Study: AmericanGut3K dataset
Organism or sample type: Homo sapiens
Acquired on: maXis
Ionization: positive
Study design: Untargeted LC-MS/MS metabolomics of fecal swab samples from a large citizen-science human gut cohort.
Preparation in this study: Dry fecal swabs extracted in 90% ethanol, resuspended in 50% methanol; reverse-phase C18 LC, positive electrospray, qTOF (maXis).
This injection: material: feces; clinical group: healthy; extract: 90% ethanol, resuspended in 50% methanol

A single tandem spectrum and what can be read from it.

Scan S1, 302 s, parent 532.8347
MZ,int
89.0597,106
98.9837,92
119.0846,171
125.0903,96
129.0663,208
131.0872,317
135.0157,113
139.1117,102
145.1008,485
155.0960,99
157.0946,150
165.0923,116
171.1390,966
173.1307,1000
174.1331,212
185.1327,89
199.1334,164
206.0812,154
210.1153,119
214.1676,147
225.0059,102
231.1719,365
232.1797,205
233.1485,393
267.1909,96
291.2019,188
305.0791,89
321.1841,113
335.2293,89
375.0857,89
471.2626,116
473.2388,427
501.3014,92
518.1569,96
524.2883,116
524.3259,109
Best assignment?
Small ions: 145.1008 C11H13+, 139.1117 C9H15O+, 119.0846 C9H11+, 89.0597 C4H9O2+.
